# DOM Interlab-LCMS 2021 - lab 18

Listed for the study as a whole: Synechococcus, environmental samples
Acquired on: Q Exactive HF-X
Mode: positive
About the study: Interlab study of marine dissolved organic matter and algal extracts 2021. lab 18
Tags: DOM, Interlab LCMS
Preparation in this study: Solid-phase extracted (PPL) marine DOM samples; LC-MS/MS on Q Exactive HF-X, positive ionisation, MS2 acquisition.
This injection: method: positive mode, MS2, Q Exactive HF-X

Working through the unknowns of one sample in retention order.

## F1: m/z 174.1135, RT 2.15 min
174.1125   100 [precursor]
172.0968   37
158.0029   51
150.0142   30
149.9405   31
129.0548   32 [C6H9O3+ (C2H7N lost)]
128.0708   26 [C6H10NO2+ (C2H6O lost)]
125.0027   76
114.0553   45 [C5H8NO2+ (C3H8O lost)]
113.0600   47 [C6H9O2+ (C2H7NO lost)]
111.0444   43 [C6H7O2+ (C2H9NO lost)]
106.9923   60
102.0554   50 [C4H8NO2+ (C4H8O lost)]
101.0602   35 [C5H9O2+ (C3H7NO lost)]
99.0445   51 [C5H7O2+ (C3H9NO lost)]
98.0605   30 [C5H8NO+ (C3H8O2 lost)]
97.0289   31 [C5H5O2+ (C3H11NO lost)]
96.0449   26 [C5H6NO+ (C3H10O2 lost)]
87.0446   27 [C4H7O2+ (C4H9NO lost)]
85.0290   26 [C4H5O2+ (C4H11NO lost)]
74.0607   34 [C3H8NO+]
71.0498   26 [C4H7O+]
Result: Likely formula C8H15NO3 ([M+H]+, ion C8H16NO3+).

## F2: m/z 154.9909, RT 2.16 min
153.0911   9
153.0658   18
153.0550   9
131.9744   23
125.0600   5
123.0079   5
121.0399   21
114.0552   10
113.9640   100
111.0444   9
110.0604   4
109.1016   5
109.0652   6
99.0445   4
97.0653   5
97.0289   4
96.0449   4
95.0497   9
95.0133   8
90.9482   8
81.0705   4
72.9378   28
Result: Likely iron adduct ion: FeC4H7N2O+. This scan alone may not settle the call.

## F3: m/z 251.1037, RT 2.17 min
251.1025   100 [precursor]
249.1581   5
249.1225   10
249.0873   3
249.0507   3
235.1076   2
234.1125   4
234.0763   3 [C12H12NO4+ (NH3 lost)]
233.0921   10 [C12H13N2O3+ (H2O lost)]
232.1335   2
232.0967   2
218.1023   2
207.1124   3 [C11H15N2O2+ (CO2 lost)]
206.1178   2
190.1228   2
189.1022   6 [C11H13N2O+ (CH2O3 lost)]
161.1073   7 [C10H13N2+ (C2H2O4 lost)]
161.0960   3 [C11H13O+ (CH2N2O3 lost)]
160.0969   3
138.0551   2 [C7H8NO2+]
124.0759   2 [C7H10NO+]
123.0807   2 [C8H11O+]
Result: Ion formula probably C12H15N2O4+. The call may need more than this one scan.

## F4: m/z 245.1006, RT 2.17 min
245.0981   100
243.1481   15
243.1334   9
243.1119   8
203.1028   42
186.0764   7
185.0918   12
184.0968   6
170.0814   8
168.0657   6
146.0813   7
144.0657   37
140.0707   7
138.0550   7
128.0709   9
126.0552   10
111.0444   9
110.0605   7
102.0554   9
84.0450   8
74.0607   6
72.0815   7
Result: By mass alone: 111.0444 C6H7O2+, 110.0605 C6H8NO+, 102.0554 C4H8NO2+, 84.0450 C4H6NO+, 74.0607 C3H8NO+, 72.0815 C4H10N+. Possible markers: 84.0450 (glutamate or glutamine fragment). Formula: undetermined. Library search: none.

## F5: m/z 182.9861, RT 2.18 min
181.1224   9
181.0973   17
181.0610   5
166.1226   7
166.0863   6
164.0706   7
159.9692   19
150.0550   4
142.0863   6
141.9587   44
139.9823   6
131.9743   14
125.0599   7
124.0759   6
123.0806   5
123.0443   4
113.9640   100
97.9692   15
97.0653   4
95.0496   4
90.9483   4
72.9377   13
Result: Reads as inorganic or metal-containing ion.

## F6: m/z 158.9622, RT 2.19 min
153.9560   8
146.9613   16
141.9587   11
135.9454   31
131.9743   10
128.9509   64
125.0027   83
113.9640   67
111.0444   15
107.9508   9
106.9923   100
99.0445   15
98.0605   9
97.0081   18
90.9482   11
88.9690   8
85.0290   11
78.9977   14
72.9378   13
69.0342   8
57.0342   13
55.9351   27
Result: Reads as inorganic or metal-containing ion.

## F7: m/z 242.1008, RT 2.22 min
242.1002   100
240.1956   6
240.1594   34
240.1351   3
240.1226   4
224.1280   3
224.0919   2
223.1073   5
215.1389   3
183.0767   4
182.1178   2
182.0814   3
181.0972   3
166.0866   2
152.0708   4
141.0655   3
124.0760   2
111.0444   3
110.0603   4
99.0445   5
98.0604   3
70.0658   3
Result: Ion formula C9H17NNaO5+; adduct and structure open. Another ion of the same compound would help confirm this.

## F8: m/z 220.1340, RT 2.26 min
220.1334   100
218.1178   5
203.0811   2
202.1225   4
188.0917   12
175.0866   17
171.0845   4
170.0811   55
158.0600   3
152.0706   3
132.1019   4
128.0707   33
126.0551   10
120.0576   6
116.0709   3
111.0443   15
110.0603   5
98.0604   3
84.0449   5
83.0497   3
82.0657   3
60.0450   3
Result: Likely formula C13H17NO2 ([M+H]+, ion C13H18NO2+).

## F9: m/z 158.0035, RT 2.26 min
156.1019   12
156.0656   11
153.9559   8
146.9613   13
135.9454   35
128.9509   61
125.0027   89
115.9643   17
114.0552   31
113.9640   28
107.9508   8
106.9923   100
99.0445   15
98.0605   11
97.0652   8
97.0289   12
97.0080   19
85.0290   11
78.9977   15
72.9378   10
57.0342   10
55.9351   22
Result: By mass alone: 97.0289 C5H5O2+, 85.0290 C4H5O2+. Formula: undetermined. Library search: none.

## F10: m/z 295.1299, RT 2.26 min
295.1280   100 [precursor]
293.1843   7
293.1484   25
293.1130   11
279.0973   9 [C13H15N2O5+ (CH4 lost)]
278.1016   12
277.1181   26 [C14H17N2O4+ (H2O lost)]
277.0822   7
276.1207   6
276.0850   6
262.1286   17
251.1024   6 [C12H15N2O4+ (C2H4O lost)]
250.1071   6 [C13H16NO4+ (CH3NO lost)]
249.1234   8 [C13H17N2O3+ (CH2O2 lost)]
244.1180   8
234.1122   5 [C13H16NO3+ (CH3NO2 lost)]
152.0709   5 [C8H10NO2+]
136.0619   6
123.0795   6
111.0443   7 [C6H7O2+]
88.0398   5 [C3H6NO2+]
84.0813   6 [C5H10N+]
Result: Ion formula probably C14H19N2O5+.
Structure candidates for C14H18N2O5 [M+H]+, most likely first: NC(=O)CCC(C(=O)O)N1C(=O)C2C3CCC(C3)C2C1=O: 0.13; NC(=O)C(CCC(=O)O)N1C(=O)C2C3CCC(C3)C2C1=O: 0.04; other: 0.83

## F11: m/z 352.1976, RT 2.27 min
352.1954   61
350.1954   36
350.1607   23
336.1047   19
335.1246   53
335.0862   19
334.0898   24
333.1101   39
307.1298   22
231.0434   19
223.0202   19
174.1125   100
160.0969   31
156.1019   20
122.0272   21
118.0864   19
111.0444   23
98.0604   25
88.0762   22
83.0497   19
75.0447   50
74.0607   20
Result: By mass alone: 118.0864 C5H12NO2+, 98.0604 C5H8NO+, 88.0762 C4H10NO+, 83.0497 C5H7O+, 75.0447 C3H7O2+, 74.0607 C3H8NO+. Formula: undetermined. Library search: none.

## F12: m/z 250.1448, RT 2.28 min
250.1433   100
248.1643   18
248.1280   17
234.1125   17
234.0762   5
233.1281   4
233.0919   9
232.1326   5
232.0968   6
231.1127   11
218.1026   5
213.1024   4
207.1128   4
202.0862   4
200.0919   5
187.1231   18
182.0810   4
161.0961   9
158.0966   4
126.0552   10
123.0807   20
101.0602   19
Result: Ion formula C14H20NO3+; adduct and structure open.

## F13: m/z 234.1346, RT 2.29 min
234.1334   73 [precursor]
232.1330   100
232.1177   18
232.0964   19
217.0966   23
202.1436   18
202.1074   28 [C9H16NO4+ (CH4O lost)]
187.0862   37
170.0812   26 [C8H12NO3+ (C2H8O2 lost)]
166.0863   19 [C9H12NO2+ (CH8O3 lost)]
159.0652   35 [C7H11O4+ (C3H9NO lost)]
155.0702   18 [C8H11O3+ (C2H9NO2 lost)]
144.0657   21
138.0550   24
134.0812   53
128.0707   21
126.0551   32
111.0444   29 [C6H7O2+]
99.0445   28 [C5H7O2+]
84.0449   22
83.0497   23 [C5H7O+]
72.0814   48
Result: Ion formula probably C10H20NO5+. Another ion of the same compound would help confirm this.

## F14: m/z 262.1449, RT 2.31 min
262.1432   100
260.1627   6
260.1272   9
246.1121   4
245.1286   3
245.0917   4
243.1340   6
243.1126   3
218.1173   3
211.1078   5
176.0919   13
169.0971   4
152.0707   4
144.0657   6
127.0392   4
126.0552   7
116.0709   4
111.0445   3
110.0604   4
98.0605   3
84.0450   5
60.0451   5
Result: Likely formula C15H19NO3 ([M+H]+, ion C15H20NO3+).

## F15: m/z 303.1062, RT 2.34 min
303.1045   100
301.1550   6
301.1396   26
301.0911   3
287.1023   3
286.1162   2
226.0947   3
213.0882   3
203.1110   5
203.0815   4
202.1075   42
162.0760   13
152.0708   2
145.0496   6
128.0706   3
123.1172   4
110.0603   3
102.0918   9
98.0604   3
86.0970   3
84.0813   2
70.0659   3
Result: By mass alone: 123.1172 C9H15+, 102.0918 C5H12NO+, 98.0604 C5H8NO+, 86.0970 C5H12N+, 84.0813 C5H10N+, 70.0659 C4H8N+. Formula: undetermined. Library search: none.

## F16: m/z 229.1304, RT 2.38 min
214.1079   9
213.1231   7
188.0708   6
187.0758   6
186.0913   5
171.0851   7
170.1177   6
170.0813   24 [C8H12NO3+ (CH5N3 lost)]
168.0656   11 [C8H10NO3+ (CH7N3 lost)]
152.0707   6 [C8H10NO2+ (CH7N3O lost)]
144.0656   8 [C6H10NO3+ (C3H7N3 lost)]
138.0550   22 [C7H8NO2+ (C2H9N3O lost)]
130.0864   100 [C6H12NO2+ (C3H5N3O lost)]
128.0708   20 [C6H10NO2+]
126.0552   21 [C6H8NO2+]
111.0444   24 [C6H7O2+]
110.0603   7 [C6H8NO+]
84.0450   15 [C4H6NO+]
83.0497   12 [C5H7O+]
74.0607   19 [C3H8NO+]
70.0658   11 [C4H8N+]
60.0451   7 [C2H6NO+]
Result: Ion formula probably C9H17N4O3+. The call may need more than this one scan.

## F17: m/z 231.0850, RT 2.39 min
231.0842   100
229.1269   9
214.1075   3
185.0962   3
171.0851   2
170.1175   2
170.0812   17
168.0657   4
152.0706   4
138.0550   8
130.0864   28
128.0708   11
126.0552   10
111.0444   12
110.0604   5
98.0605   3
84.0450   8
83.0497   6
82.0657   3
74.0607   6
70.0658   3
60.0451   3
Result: By mass alone: 98.0605 C5H8NO+, 84.0450 C4H6NO+, 83.0497 C5H7O+, 82.0657 C5H8N+, 74.0607 C3H8NO+, 70.0658 C4H8N+, 60.0451 C2H6NO+. Possible markers: 84.0450 (glutamate or glutamine fragment). Formula: undetermined. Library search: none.

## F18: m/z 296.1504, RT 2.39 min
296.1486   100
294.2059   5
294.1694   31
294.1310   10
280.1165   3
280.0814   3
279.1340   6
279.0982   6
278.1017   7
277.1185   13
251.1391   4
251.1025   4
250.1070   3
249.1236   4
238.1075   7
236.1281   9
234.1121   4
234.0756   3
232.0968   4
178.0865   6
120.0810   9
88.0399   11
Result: Ion formula probably C15H22NO5+. The call may need more than this one scan.

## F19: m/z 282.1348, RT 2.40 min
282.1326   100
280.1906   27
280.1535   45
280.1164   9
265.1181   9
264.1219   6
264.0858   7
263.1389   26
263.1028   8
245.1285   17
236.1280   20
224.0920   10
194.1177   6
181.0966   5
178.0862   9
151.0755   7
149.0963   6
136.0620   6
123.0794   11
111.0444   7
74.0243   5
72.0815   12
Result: Neutral losses: CH2O2 to 236.1280. By mass alone: 74.0243 C2H4NO2+, 72.0815 C4H10N+. Formula: undetermined. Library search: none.

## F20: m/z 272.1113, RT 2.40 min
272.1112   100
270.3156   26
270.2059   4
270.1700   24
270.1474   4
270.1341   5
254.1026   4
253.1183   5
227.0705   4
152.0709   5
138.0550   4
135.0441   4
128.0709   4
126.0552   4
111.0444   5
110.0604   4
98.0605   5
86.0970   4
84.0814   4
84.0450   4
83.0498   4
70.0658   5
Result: Ion formula C10H19NNaO6+; adduct and structure open. Another ion of the same compound would help confirm this.

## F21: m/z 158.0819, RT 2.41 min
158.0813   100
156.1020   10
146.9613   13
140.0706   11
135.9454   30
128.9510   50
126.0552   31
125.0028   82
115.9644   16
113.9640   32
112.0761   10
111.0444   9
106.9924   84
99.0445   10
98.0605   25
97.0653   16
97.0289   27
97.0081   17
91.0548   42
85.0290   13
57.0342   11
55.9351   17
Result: Likely formula C7H11NO3 ([M+H]+, ion C7H12NO3+).

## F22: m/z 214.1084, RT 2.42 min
214.1078   53 [precursor]
212.1646   16
212.1284   8
196.1256   21
196.0972   10 [C10H14NO3+ (H2O lost)]
195.1228   100
177.1122   9
168.1020   31 [C9H14NO2+ (CH2O2 lost)]
164.1071   4
154.0863   7 [C8H12NO2+ (C2H4O2 lost)]
151.0964   9
150.0914   6 [C9H12NO+ (CH2O2 + H2O lost)]
134.0894   7
133.0860   50 [C6H13O3+ (C4H3NO lost)]
126.0551   7 [C6H8NO2+ (C4H8O2 lost)]
123.0808   5 [C8H11O+ (C2H5NO3 lost)]
122.0966   12 [C8H12N+ (C2H4O4 lost)]
111.0444   6 [C6H7O2+]
107.0707   8 [C4H11O3+]
90.0636   9
89.0603   99 [C4H9O2+]
86.0970   5 [C5H12N+]
Result: Likely formula C10H15NO4 ([M+H]+, ion C10H16NO4+).
